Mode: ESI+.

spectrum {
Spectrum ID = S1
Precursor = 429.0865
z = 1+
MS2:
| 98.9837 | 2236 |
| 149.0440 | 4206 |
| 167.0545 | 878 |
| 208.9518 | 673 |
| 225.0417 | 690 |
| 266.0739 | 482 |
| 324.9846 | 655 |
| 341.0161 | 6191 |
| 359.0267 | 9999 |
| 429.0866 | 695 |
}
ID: Reads as siloxane background ion. Retention 32.3 min.

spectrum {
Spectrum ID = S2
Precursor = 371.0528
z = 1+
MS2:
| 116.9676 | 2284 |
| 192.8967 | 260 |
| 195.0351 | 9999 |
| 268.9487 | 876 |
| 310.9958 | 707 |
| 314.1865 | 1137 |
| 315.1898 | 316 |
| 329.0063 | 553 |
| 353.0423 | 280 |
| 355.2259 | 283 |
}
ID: Reads as metal adduct ion. Retention 33.2 min.

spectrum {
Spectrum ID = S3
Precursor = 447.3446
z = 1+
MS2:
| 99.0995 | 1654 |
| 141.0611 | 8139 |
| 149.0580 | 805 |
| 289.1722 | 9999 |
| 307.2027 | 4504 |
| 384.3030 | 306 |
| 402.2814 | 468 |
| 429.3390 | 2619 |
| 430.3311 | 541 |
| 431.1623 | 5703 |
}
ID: Tentative composition C28H47O4+. Some main peaks are unassigned, so the spectrum may be mixed. Retention 33.8 min.

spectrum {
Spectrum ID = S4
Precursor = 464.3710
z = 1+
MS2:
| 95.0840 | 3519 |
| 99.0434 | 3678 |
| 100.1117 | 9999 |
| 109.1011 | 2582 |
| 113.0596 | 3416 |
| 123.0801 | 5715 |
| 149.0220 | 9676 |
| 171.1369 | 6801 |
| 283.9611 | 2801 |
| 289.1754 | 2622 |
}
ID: By mass alone: 123.0801 C8H11O+, 113.0596 C6H9O2+, 109.1011 C8H13+, 100.1117 C6H14N+. Formula: undetermined. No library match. Retention 34.4 min.

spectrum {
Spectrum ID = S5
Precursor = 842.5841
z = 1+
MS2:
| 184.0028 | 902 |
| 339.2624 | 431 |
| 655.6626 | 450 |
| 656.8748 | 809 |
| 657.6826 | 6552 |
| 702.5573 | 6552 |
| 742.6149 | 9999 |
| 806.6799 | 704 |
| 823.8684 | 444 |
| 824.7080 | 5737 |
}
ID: Composition C46H85NO10P+; not identified further. A better scan would help confirm this. Retention 34.5 min.

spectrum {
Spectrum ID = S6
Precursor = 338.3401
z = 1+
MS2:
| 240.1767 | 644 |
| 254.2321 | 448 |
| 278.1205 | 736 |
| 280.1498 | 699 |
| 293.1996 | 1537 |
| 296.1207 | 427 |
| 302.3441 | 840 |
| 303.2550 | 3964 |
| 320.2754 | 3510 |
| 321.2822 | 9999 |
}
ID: Tentative composition C22H44NO+. A better scan would help confirm this. Some main peaks are unassigned, so the spectrum may be mixed. Retention 34.5 min.

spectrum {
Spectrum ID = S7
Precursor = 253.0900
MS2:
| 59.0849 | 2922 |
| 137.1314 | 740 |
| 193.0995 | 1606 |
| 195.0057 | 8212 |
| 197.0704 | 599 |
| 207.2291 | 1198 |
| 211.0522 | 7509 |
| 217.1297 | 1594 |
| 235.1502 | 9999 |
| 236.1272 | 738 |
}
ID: By mass alone: 59.0849 C4H11+. Formula: undetermined. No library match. Retention 34.9 min.

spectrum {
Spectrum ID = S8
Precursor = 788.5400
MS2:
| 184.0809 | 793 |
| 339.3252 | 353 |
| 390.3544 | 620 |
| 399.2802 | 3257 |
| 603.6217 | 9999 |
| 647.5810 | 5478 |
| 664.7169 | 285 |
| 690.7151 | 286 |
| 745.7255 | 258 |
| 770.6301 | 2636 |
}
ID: Tentative composition C42H79NO10P+. Some main peaks are unassigned, so the spectrum may be mixed. Retention 35.3 min.

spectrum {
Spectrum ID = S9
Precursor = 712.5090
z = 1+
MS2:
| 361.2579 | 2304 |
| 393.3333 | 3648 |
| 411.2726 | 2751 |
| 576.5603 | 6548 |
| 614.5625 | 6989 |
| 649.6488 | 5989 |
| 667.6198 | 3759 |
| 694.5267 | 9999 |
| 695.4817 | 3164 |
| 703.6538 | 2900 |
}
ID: Mass differences fit NH3 to 695.4817. Formula: undetermined. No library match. Retention 35.4 min.

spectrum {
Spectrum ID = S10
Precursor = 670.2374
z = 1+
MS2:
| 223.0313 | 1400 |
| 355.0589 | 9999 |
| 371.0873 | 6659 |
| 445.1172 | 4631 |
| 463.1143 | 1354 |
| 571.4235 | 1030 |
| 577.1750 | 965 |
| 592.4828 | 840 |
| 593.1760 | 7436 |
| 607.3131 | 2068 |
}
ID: Formula: undetermined. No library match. Retention 35.8 min.

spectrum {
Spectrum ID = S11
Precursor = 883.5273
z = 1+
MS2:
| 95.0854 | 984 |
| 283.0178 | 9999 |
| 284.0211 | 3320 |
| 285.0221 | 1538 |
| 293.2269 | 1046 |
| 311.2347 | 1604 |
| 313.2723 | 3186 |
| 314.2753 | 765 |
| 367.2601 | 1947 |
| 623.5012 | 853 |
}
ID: A weak lead: PI 36:3, C45H81O13P, [M+Na]+. Retention 36.1 min.
Peak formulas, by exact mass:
m/z 313.2723 C19H37O3+
m/z 283.0178 C6H13NaO9P+
m/z 95.0854 C7H11+

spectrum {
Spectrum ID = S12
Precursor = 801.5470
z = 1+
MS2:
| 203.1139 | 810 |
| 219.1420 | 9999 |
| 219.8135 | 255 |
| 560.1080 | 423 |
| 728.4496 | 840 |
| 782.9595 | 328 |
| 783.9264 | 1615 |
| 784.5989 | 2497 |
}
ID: Tentative composition C48H73N4O6+. Another ion of the same compound would help confirm this. Some main peaks are unassigned, so the spectrum may be mixed. Retention 36.7 min.

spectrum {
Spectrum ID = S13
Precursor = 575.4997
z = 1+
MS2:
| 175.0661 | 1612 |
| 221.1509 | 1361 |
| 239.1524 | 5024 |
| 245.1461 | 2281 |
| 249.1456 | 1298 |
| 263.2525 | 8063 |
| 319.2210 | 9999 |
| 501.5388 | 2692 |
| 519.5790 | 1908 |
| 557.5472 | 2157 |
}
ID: Composition C37H67O4+; not identified further. A better scan would help confirm this. Some main peaks are unassigned, so the spectrum may be mixed. Retention 36.7 min.

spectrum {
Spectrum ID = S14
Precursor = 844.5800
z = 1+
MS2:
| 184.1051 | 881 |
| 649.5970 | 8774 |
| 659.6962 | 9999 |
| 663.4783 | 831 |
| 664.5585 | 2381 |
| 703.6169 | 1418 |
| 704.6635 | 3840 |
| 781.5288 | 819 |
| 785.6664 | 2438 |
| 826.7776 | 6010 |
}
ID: Tentative composition C49H83NO8P+. Some main peaks are unassigned, so the spectrum may be mixed. Retention 36.8 min.

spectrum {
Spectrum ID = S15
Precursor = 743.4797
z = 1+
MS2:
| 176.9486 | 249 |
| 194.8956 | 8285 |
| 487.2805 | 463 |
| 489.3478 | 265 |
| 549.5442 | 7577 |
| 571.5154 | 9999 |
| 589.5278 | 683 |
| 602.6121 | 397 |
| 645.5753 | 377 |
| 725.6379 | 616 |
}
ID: Tentative composition C38H73NaO10P+. Another ion of the same compound would help confirm this. Retention 36.9 min.

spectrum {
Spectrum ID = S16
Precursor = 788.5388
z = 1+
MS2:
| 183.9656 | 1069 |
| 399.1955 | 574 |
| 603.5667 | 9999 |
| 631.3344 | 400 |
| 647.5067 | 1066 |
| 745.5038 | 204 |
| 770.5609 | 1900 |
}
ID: Tentative composition C42H79NO10P+. Class: Glycerophospholipids. Retention 37.5 min.
Peak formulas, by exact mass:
m/z 603.5667 C40H75O3+
m/z 399.1955 C27H27O3+

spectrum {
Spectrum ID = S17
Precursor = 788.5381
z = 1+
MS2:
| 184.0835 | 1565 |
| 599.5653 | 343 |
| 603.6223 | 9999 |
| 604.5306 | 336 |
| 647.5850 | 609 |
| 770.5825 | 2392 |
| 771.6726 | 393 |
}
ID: Tentative composition C42H79NO10P+. Some main peaks are unassigned, so the spectrum may be mixed. Retention 38.6 min.

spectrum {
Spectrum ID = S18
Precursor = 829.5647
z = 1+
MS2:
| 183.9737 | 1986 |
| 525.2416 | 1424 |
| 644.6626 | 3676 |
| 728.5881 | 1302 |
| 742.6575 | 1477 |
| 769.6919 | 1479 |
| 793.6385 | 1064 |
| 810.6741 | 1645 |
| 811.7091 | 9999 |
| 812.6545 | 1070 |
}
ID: Tentative composition C44H82N2O10P+. Another ion of the same compound would help confirm this. Some main peaks are unassigned, so the spectrum may be mixed. Retention 38.6 min.

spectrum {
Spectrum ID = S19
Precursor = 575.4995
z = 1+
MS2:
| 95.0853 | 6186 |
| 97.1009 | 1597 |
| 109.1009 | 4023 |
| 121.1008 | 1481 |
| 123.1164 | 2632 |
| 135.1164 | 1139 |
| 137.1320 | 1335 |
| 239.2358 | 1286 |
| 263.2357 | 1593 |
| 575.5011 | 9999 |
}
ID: Tentative composition C37H67O4+. Retention 38.8 min.
Peak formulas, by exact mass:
m/z 575.5011 C37H67O4+ (precursor)
m/z 263.2357 C18H31O+
m/z 239.2358 C16H31O+
m/z 137.1320 C10H17+
m/z 135.1164 C10H15+
m/z 123.1164 C9H15+
m/z 121.1008 C9H13+
m/z 109.1009 C8H13+
m/z 97.1009 C7H13+
m/z 95.0853 C7H11+

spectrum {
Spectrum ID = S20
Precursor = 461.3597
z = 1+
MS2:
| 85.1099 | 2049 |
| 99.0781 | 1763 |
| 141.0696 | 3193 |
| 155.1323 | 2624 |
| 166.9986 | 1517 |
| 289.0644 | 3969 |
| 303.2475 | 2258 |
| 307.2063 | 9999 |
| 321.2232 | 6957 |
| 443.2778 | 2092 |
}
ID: Composition C29H49O4+; not identified further. A better scan would help confirm this. Some main peaks are unassigned, so the spectrum may be mixed. Retention 39.7 min.

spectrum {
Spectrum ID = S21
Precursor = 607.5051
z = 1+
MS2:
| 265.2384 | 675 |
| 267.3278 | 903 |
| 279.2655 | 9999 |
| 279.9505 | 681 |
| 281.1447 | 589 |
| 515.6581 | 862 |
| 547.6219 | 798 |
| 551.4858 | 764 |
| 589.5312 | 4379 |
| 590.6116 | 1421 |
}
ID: Tentative composition C41H67O3+. Another ion of the same compound would help confirm this. Retention 41.0 min.

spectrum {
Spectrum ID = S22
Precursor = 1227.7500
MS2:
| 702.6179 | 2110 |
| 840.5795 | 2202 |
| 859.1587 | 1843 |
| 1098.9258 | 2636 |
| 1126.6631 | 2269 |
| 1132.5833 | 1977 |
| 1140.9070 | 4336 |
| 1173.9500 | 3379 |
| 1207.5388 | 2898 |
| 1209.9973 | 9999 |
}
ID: Tentative composition C60H111N2O23+. Another ion of the same compound would help confirm this. Some main peaks are unassigned, so the spectrum may be mixed. Retention 41.4 min.

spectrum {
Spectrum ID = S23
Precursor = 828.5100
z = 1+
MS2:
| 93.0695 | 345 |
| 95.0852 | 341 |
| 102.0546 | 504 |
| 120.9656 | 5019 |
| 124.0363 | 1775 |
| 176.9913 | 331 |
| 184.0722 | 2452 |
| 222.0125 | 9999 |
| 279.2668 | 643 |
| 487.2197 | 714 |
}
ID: Tentative composition C45H76NNaO9P+. Retention 41.5 min.
Peak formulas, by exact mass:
m/z 487.2197 C25H37NaO6P+
m/z 279.2668 C19H35O+
m/z 222.0125 C4H10NNaO6P+
m/z 124.0363 C4H7NNaO2+
m/z 102.0546 C4H8NO2+

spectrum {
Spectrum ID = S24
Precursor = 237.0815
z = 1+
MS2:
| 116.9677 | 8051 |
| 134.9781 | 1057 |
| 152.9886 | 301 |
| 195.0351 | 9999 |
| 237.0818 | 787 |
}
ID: Likely calcium adduct ion: CaC8H21O3S+. Retention 41.6 min.

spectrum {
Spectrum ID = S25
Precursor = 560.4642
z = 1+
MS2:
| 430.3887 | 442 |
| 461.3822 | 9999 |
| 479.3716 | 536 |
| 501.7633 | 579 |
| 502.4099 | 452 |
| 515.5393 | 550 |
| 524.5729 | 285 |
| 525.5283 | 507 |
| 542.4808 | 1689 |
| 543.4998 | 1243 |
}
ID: Formula candidates: C35H62NO4+ (36% of fragment height). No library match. Retention 41.8 min.

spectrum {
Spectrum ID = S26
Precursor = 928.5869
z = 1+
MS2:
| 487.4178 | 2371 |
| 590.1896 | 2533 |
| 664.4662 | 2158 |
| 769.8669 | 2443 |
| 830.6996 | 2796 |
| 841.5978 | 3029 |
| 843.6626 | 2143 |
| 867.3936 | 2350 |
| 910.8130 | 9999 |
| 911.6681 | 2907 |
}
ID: Tentative composition C49H87NO13P+. Some main peaks are unassigned, so the spectrum may be mixed. Retention 42.1 min.

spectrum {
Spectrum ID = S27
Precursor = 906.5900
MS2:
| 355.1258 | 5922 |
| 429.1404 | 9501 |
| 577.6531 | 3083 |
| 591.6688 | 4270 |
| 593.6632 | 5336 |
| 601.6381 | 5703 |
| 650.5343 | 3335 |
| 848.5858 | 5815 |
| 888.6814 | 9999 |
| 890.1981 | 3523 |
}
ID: Tentative composition C47H87NO13P+. The selected precursor is its M+2 isotope peak. Retention 43.6 min.

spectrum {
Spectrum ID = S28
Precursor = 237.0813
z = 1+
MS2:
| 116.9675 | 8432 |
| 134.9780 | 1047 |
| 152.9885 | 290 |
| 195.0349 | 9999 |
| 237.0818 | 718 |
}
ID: Likely calcium adduct ion: CaC8H21O3S+. Retention 43.8 min.

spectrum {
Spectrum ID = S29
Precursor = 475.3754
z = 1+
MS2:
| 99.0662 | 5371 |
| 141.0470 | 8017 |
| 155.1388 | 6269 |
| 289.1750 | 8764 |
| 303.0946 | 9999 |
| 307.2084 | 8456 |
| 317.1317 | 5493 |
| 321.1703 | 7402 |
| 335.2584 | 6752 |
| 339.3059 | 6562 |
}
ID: Tentative composition C30H51O4+. Some main peaks are unassigned, so the spectrum may be mixed. Retention 44.5 min.

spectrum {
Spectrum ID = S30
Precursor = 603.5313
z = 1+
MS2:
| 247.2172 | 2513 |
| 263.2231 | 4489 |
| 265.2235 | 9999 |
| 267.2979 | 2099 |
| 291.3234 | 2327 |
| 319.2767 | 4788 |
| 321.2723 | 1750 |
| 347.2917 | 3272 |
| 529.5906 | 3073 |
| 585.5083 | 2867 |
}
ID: Tentative composition C39H71O4+. Some main peaks are unassigned, so the spectrum may be mixed. Retention 45.7 min.

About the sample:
Species: Mus musculus
MS platform: LTQ Orbitrap Velos
Time: 1 days
Method: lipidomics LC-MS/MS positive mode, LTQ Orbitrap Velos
Material: lung
Data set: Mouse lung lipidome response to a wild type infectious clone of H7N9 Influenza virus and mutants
